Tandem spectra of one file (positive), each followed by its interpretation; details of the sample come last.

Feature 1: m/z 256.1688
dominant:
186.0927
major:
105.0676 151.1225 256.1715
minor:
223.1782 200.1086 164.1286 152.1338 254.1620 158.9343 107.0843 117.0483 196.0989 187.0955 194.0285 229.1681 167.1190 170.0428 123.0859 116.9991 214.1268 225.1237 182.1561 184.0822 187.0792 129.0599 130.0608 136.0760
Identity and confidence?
Tentative composition C17H22NO+. This ion alone may not settle the call. RT = 211 s

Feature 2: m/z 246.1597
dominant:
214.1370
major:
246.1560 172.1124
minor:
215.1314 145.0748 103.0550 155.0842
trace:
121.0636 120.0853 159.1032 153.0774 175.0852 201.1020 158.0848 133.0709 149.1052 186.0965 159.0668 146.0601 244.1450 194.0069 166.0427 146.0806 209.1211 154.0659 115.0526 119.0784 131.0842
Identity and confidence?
Low-mass fragments fit 172.1124 C12H14N+, 103.0550 C8H7+. No formula scored well. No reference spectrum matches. RT = 193 s

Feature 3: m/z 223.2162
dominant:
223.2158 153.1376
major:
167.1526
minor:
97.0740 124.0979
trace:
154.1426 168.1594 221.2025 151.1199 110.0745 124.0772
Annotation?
Precursor loses C4H8 to 167.1526. Ranked ion formulas (unconfirmed): C14H27N2+ (40% of fragment height). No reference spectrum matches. RT = 235 s

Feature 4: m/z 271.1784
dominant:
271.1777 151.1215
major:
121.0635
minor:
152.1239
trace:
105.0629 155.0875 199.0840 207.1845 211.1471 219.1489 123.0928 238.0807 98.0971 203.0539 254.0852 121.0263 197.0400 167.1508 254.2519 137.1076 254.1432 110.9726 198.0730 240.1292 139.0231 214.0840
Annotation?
Low-mass fragments fit 137.1076 C8H13N2+, 123.0928 C7H11N2+, 98.0971 C6H12N+. Ranked ion formulas (unconfirmed): C17H23N2O+ (52% of fragment height). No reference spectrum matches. RT = 175 s

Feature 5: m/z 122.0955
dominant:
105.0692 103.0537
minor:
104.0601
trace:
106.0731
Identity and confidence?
Precursor loses NH3 to 105.0692. Ranked ion formulas (unconfirmed): C8H12N+ (34% of fragment height). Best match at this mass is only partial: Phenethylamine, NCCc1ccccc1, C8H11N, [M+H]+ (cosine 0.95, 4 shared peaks). RT = 42 s

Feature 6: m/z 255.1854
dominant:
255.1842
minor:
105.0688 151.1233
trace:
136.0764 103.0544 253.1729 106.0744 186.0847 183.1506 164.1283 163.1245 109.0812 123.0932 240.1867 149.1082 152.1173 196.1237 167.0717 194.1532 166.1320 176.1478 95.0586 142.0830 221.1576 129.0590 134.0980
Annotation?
Tentative composition C17H23N2+. RT = 214 s.
Annotated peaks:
255.1842: C17H23N2+ (precursor)
151.1233: C9H15N2+
149.1082: C9H13N2+
105.0688: C8H9+
103.0544: C8H7+

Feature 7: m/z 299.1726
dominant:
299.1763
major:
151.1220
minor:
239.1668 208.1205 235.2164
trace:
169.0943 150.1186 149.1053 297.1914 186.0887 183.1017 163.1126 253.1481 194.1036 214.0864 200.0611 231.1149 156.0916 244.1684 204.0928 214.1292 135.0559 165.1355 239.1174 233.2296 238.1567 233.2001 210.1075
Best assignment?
Ranked ion formulas (unconfirmed): C18H23N2O2+ (58% of fragment height). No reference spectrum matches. RT = 199 s

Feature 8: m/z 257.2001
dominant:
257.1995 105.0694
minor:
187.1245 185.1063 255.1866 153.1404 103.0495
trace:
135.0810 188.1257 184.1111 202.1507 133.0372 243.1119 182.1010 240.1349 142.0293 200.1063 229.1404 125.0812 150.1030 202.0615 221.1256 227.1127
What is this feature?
Ranked ion formulas (unconfirmed): C17H25N2+ (38% of fragment height). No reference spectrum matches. RT = 242 s

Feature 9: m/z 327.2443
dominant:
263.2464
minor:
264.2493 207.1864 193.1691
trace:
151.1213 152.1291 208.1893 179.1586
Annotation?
Ranked ion formulas (unconfirmed): C21H31N2O+ (59% of fragment height). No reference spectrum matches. RT = 216 s

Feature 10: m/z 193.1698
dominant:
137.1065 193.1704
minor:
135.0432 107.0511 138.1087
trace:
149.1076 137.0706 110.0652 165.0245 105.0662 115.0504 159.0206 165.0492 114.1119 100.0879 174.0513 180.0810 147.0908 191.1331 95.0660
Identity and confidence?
Tentative composition C12H21N2+. The call may need more than this one scan. RT = 154 s.
Annotated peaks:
193.1704: C12H21N2+ (precursor)
149.1076: C9H13N2+
137.1065: C8H13N2+

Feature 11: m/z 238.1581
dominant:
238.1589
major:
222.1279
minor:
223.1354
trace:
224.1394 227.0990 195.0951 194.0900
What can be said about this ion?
Ion C17H20N+, likely [M+H]+ of C17H19N; structure open. RT = 216 s.
Annotated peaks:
238.1589: C17H20N+ (precursor)
222.1279: C16H16N+

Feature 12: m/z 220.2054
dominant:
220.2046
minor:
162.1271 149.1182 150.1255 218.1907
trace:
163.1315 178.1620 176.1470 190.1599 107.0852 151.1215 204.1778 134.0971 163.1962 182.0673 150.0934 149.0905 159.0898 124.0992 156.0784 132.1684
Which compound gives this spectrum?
Tentative composition C15H26N+. RT = 245 s

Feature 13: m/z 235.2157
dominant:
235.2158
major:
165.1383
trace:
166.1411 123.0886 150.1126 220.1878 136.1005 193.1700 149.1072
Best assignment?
Ranked ion formulas (unconfirmed): C15H27N2+ (40% of fragment height). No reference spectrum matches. RT = 232 s

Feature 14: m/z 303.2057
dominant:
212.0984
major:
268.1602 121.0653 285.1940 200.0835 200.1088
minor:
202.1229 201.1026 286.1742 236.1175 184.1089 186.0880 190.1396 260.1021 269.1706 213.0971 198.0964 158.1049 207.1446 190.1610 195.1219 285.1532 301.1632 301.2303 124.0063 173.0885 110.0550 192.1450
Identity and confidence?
Precursor loses H2O to 285.1940. No formula scored well. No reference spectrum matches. RT = 221 s

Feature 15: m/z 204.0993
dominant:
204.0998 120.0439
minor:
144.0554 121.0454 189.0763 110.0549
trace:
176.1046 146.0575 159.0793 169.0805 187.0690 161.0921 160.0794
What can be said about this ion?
Tentative composition C10H15NNaO2+. RT = 233 s.
Annotated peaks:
204.0998: C10H15NNaO2+ (precursor)
176.1046: C9H15NNaO+
161.0921: C9H14NaO+
159.0793: C9H12NaO+
146.0575: C7H9NNaO+
120.0439: C7H6NO+

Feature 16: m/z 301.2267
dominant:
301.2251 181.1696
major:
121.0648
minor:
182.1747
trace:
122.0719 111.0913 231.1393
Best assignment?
Ion C19H29N2O+, likely [M+H]+ of C19H28N2O; structure open. RT = 229 s.
Annotated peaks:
301.2251: C19H29N2O+ (precursor)
181.1696: C11H21N2+
121.0648: C8H9O+
111.0913: C6H11N2+

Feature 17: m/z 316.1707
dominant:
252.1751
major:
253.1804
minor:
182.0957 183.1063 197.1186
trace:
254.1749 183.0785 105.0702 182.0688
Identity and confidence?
Ranked ion formulas (unconfirmed): C19H26NOS+ (69% of fragment height). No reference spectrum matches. RT = 204 s

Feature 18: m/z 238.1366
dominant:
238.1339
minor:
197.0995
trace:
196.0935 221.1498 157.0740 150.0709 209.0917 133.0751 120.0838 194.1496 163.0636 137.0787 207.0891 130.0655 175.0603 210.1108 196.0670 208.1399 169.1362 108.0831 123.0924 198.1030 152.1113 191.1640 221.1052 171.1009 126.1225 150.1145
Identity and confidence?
Low-mass fragments fit 123.0924 C7H11N2+. No formula scored well. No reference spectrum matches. RT = 190 s

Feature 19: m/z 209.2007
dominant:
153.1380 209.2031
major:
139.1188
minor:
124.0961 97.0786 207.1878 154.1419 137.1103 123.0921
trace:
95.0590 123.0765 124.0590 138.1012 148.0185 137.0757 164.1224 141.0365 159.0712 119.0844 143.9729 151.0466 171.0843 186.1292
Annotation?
Tentative composition C13H25N2+. RT = 212 s

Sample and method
Source given for the study: animalia
MS platform: maXis
Preparation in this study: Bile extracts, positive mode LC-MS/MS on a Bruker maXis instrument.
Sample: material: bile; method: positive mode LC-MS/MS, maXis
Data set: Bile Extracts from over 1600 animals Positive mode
Tags: Bile Acids, Animals, Bile Salts
